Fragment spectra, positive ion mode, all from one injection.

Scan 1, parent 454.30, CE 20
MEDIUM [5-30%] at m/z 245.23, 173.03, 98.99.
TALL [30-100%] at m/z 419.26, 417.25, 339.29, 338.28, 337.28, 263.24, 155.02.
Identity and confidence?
Best ion formula, uncertain: C21H45NO7P+. A better scan would help confirm this. Observed at 7.3 min.

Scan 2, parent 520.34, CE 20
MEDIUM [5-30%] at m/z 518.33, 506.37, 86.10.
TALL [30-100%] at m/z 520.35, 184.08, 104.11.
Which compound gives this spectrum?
Ion formula C26H51NO7P+; adduct and structure open. A better scan would help confirm this. Observed at 7.5 min.

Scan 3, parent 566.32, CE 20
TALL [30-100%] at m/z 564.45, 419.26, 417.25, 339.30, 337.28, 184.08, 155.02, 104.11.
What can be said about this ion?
Ion formula C28H50NNaO7P+; adduct and structure open. This ion alone may not settle the call. Observed at 7.5 min.

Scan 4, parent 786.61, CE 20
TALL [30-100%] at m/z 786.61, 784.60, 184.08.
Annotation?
Ion formula C44H85NO8P+; adduct and structure open. A better scan would help confirm this. Observed at 7.6 min.

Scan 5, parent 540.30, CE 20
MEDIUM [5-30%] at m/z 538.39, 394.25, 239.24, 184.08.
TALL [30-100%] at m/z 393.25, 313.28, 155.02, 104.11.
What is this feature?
Ion formula C26H48NNaO7P+; adduct and structure open. This ion alone may not settle the call. Observed at 7.6 min.

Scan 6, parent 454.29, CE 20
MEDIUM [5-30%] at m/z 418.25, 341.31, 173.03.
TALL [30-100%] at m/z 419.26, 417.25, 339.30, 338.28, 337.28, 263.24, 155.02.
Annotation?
Best ion formula, uncertain: C21H45NO7P+. This ion alone may not settle the call. Observed at 7.7 min.

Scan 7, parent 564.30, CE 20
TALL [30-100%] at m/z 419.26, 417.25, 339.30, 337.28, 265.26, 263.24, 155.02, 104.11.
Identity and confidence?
Best ion formula, uncertain: C26H47NO10P+. A better scan would help confirm this. Observed at 7.7 min.

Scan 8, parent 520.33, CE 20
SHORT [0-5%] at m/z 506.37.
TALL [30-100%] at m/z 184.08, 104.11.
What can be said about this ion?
Best ion formula, uncertain: C26H49NO7P+. The selected precursor is its M+2 isotope peak. Observed at 7.8 min.

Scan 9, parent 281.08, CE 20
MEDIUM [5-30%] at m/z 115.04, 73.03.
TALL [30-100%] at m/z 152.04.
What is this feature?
Ion formula C10H14N2NaO6+; adduct and structure open. This ion alone may not settle the call. Estimated probability 0.97. Observed at 7.8 min.

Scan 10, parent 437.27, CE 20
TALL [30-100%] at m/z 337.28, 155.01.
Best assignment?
Best ion formula, uncertain: C21H42O7P+. A better scan would help confirm this. Observed at 7.9 min.

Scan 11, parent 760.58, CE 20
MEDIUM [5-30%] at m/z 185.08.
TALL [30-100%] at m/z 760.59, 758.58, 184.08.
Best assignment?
Best ion formula, uncertain: C42H81NO8P+. The selected precursor is its M+2 isotope peak. Observed at 8.0 min.

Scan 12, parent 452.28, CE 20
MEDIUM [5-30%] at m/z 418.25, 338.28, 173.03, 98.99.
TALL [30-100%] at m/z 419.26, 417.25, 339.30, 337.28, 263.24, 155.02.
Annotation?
Best ion formula, uncertain: C21H43NO7P+. This ion alone may not settle the call. Observed at 8.3 min.

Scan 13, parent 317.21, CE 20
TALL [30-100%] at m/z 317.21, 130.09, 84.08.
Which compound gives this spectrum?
Ion formula C15H29N2O5+; adduct and structure open. A better scan would help confirm this. Observed at 8.3 min.

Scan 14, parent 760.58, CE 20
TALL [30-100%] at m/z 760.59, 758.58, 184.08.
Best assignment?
Best ion formula, uncertain: C42H81NO8P+. The selected precursor is its M+2 isotope peak. Observed at 8.7 min.

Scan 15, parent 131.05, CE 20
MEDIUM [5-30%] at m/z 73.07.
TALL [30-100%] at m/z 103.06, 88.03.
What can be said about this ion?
Best ion formula, uncertain: C6H11OS+. A better scan would help confirm this. Observed at 8.8 min.

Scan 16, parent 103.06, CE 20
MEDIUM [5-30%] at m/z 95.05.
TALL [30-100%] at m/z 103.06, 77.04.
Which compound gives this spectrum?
Best ion formula, uncertain: C5H11S+. A better scan would help confirm this. Estimated probability 0.75. Observed at 8.8 min.

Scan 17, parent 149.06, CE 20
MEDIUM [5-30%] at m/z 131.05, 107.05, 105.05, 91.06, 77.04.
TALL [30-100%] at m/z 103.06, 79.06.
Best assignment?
Best ion formula, uncertain: C6H13O2S+. This ion alone may not settle the call. Estimated probability 0.65. Observed at 8.9 min.

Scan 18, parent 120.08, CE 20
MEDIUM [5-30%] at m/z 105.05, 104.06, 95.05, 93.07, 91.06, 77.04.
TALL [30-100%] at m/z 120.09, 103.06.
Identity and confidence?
Best ion formula, uncertain: C5H14NS+. This spectrum alone may not be enough to confirm it. Estimated probability 0.70. Observed at 8.9 min.

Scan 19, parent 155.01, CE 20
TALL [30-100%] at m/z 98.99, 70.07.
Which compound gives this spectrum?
Best ion formula, uncertain: C5H8NaO2S+. This ion alone may not settle the call. Estimated probability 0.60. Observed at 9.0 min.

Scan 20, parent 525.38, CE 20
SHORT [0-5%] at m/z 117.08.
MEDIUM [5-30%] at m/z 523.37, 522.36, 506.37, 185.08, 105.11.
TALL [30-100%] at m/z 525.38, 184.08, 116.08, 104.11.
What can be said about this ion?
Ion formula C26H55NO7P+; adduct and structure open. The selected precursor is its M+1 isotope peak. Observed at 9.0 min.

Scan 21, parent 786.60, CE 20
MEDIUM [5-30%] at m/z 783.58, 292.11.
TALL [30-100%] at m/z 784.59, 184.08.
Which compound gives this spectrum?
Ion formula C44H85NO8P+; adduct and structure open. A better scan would help confirm this. Observed at 9.0 min.

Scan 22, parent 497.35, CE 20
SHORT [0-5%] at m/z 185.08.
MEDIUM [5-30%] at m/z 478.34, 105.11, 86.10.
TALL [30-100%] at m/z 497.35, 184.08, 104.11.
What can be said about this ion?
Best ion formula, uncertain: C24H51NO7P+. The selected precursor is its M+1 isotope peak. Observed at 9.1 min.

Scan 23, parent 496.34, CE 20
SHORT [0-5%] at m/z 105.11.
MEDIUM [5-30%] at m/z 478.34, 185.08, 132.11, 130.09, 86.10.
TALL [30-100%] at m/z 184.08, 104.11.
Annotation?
Best ion formula, uncertain: C24H51NO7P+. A better scan would help confirm this. Observed at 9.3 min.

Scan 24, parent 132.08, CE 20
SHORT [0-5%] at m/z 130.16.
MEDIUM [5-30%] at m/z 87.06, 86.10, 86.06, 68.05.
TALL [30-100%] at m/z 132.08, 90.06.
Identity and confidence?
Best ion formula, uncertain: C9H10N+. This spectrum alone may not be enough to confirm it. Observed at 9.6 min.

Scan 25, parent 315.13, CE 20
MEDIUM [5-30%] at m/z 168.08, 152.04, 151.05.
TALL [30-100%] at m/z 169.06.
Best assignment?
Ion formula C10H20N4NaO6+; adduct and structure open. A better scan would help confirm this. Estimated probability 0.94. Observed at 10.2 min.
Candidates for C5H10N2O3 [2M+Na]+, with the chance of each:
  Glutamine, NC(=O)CCC(N)C(=O)O: 0.30
  something else: 0.70

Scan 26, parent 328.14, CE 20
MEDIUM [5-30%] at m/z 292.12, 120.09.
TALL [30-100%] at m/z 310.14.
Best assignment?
Ion formula C15H22NO7+; adduct and structure open. A better scan would help confirm this. Observed at 11.0 min.

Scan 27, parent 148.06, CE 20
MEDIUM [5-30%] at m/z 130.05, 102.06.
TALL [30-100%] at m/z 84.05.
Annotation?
Ion formula C5H10NO4+; adduct and structure open. A better scan would help confirm this. Observed at 11.2 min.

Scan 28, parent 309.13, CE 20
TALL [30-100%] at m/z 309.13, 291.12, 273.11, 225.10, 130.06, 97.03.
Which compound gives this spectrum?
Best ion formula, uncertain: C11H21N2O8+. A better scan would help confirm this. Observed at 11.2 min.

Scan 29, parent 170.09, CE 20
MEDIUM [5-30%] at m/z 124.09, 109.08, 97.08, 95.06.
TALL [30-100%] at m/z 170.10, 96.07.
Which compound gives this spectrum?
Best ion formula, uncertain: C7H12N3O2+. A better scan would help confirm this. Observed at 13.0 min.

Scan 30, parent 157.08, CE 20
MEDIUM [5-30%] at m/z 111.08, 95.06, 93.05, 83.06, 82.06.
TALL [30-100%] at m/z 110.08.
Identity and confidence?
Best ion formula, uncertain: C6H10N3O2+. The selected precursor is its M+1 isotope peak. Observed at 13.1 min.

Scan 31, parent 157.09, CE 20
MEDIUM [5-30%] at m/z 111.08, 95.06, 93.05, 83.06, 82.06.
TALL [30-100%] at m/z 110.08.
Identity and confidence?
Best ion formula, uncertain: C8H13O3+. This spectrum alone may not be enough to confirm it. Observed at 13.4 min.

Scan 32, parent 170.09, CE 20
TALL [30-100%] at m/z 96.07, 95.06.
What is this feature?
Ion formula C7H12N3O2+; adduct and structure open. A better scan would help confirm this. Observed at 13.7 min.

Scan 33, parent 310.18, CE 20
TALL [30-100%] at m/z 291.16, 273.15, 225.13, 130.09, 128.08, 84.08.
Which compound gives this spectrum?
Best ion formula, uncertain: C15H24N3O4+. This spectrum alone may not be enough to confirm it. Observed at 15.9 min.

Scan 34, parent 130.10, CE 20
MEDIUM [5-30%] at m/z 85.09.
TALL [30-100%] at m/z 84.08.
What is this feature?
Ion formula C5H12N3O+; adduct and structure open. A better scan would help confirm this. Observed at 16.3 min.

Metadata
Sample origin: Homo sapiens
MS platform: Bruker Impact II QqTOF
Clinical group: compensated NAFLD-related cirrhosis
Material: serum
Method: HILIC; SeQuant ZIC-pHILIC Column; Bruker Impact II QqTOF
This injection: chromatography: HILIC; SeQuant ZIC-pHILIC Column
Dataset: Cirrhosis-related metabolomics study
